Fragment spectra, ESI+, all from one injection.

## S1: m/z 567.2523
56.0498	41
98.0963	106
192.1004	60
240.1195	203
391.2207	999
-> Fragments with one fitting formula: 98.0963 C6H12N+. No confident formula. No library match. tR 3.8 min.

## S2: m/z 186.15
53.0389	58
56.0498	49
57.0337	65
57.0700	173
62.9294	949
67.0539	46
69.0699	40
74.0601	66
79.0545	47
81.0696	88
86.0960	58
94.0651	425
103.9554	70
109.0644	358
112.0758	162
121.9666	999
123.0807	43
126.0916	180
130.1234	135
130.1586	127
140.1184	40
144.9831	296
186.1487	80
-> Fragments with one fitting formula: 130.1586 C8H20N+, 126.0916 C7H12NO+, 112.0758 C6H10NO+, 86.0960 C5H12N+, 81.0696 C6H9+, 74.0601 C3H8NO+, 57.0700 C4H9+, 57.0337 C3H5O+, 53.0389 C4H5+. No confident formula. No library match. tR 3.9 min.

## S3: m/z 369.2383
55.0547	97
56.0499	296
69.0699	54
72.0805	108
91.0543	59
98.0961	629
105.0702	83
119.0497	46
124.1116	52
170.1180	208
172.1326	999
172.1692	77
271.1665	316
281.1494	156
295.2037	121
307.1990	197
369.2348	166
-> Fragments with one fitting formula: 172.1692 C10H22NO+, 170.1180 C9H16NO2+, 105.0702 C8H9+, 98.0961 C6H12N+, 91.0543 C7H7+, 72.0805 C4H10N+, 69.0699 C5H9+, 56.0499 C3H6N+, 55.0547 C4H7+. No confident formula. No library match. tR 4.1 min.

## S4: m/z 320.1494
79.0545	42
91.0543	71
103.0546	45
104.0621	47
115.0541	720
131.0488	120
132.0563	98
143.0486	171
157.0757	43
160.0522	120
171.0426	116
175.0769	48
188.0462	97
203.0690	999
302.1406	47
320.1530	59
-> Fragments with one fitting formula: 131.0488 C9H7O+, 115.0541 C9H7+, 91.0543 C7H7+. No confident formula. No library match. tR 4.2 min.

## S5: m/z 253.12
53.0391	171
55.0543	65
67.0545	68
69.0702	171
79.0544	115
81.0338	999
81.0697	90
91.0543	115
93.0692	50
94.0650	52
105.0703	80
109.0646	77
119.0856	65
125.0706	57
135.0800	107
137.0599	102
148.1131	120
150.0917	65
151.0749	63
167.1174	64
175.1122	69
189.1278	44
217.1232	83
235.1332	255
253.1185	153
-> Fragments with one fitting formula: 150.0917 C9H12NO+, 137.0599 C8H9O2+, 135.0800 C9H11O+, 119.0856 C9H11+, 109.0646 C7H9O+, 105.0703 C8H9+, 94.0650 C6H8N+, 91.0543 C7H7+, 81.0697 C6H9+, 81.0338 C5H5O+, 79.0544 C6H7+, 69.0702 C5H9+, 67.0545 C5H7+, 55.0543 C4H7+. No confident formula. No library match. tR 4.1 min.

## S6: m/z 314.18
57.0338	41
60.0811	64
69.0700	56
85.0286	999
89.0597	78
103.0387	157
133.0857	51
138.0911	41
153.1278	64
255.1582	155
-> Fragments with one fitting formula: 153.1278 C10H17O+, 133.0857 C6H13O3+, 103.0387 C4H7O3+, 89.0597 C4H9O2+, 85.0286 C4H5O2+, 69.0700 C5H9+, 60.0811 C3H10N+. Commonly read as 85.0286 (the acylcarnitine marker), though other structures fit. No confident formula. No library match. tR 4.4 min.

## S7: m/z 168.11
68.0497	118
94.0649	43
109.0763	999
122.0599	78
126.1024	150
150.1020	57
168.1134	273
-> Fragments with one fitting formula: 126.1024 C6H12N3+. No confident formula. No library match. tR 4.5 min.

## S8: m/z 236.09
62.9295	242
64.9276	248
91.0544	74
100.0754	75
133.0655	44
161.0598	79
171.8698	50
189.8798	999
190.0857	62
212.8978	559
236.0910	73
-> Fragments with one fitting formula: 100.0754 C5H10NO+, 91.0544 C7H7+. No confident formula. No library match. tR 4.2 min.

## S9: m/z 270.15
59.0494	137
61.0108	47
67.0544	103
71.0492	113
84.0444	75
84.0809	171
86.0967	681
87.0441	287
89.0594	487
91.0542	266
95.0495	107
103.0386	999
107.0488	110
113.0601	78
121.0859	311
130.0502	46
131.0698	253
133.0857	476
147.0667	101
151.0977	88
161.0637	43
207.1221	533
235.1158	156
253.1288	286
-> Fragments with one fitting formula: 151.0977 C7H11N4+, 121.0859 C5H13O3+, 113.0601 C6H9O2+, 107.0488 C7H7O+, 95.0495 C6H7O+, 91.0542 C7H7+, 89.0594 C4H9O2+, 87.0441 C4H7O2+, 86.0967 C5H12N+, 84.0809 C5H10N+, 84.0444 C4H6NO+, 71.0492 C4H7O+, 67.0544 C5H7+, 59.0494 C3H7O+. Commonly read as 91.0542 (benzyl or tropylium), 89.0594 (polyethylene glycol unit), 86.0967 (leucine or isoleucine immonium), though other structures fit. No confident formula. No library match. tR 4.4 min.

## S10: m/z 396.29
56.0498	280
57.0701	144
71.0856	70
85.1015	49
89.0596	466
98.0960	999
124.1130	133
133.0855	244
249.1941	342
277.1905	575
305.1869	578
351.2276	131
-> Fragments with one fitting formula: 133.0855 C6H13O3+, 98.0960 C6H12N+, 89.0596 C4H9O2+, 71.0856 C5H11+, 57.0701 C4H9+, 56.0498 C3H6N+. Commonly read as 133.0855 (polyethylene glycol unit), 89.0596 (polyethylene glycol unit), though other structures fit. No confident formula. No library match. tR 3.7 min.

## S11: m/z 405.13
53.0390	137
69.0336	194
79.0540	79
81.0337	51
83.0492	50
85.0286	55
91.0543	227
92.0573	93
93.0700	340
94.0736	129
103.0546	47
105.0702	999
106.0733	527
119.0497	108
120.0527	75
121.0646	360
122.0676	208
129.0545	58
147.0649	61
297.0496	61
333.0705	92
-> Fragments with one fitting formula: 147.0649 C6H11O4+, 129.0545 C6H9O3+, 121.0646 C8H9O+, 105.0702 C8H9+, 93.0700 C7H9+, 91.0543 C7H7+, 85.0286 C4H5O2+, 81.0337 C5H5O+, 79.0540 C6H7+, 69.0336 C4H5O+, 53.0390 C4H5+. Commonly read as 91.0543 (benzyl or tropylium), though other structures fit. No confident formula. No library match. tR 3.9 min.

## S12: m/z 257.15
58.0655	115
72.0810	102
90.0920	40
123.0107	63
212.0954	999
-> Fragments with one fitting formula: 72.0810 C4H10N+, 58.0655 C3H8N+. No confident formula. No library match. tR 2.8 min.

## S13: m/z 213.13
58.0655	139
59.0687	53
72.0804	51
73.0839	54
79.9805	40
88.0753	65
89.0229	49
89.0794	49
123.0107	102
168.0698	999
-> Fragments with one fitting formula: 88.0753 C4H10NO+, 72.0804 C4H10N+. No confident formula. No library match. tR 1.8 min.

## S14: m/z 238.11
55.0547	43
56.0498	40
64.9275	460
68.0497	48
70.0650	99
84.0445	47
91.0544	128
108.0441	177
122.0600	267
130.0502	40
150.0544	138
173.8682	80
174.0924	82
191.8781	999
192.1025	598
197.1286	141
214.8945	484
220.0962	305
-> Fragments with one fitting formula: 91.0544 C7H7+, 70.0650 C4H8N+. No confident formula. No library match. tR 4.6 min.

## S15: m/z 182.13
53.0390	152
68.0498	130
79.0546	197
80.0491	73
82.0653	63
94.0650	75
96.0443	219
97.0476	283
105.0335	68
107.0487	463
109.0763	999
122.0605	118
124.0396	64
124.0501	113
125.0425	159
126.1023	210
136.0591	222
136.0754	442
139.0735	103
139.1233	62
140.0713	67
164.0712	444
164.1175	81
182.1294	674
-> Fragments with one fitting formula: 139.1233 C8H15N2+, 136.0754 C8H10NO+, 126.1023 C6H12N3+, 124.0501 C5H6N3O+, 122.0605 C7H8NO+, 109.0763 C6H9N2+, 107.0487 C7H7O+, 96.0443 C5H6NO+, 94.0650 C6H8N+, 82.0653 C5H8N+, 80.0491 C5H6N+, 79.0546 C6H7+, 68.0498 C4H6N+, 53.0390 C4H5+. Commonly read as 136.0754 (tyrosine immonium), though other structures fit. No confident formula. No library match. tR 4.5 min.

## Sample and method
Organism or sample type: Homo sapiens
Instrument: Q Exactive
Smoking: Smoker
Extract: chloroform/methanol/water (1:3:1)
Material: urine
Clinical group: resistant hypertension patients
Method: pHILIC, Q Exactive, positive mode MS/MS
Study: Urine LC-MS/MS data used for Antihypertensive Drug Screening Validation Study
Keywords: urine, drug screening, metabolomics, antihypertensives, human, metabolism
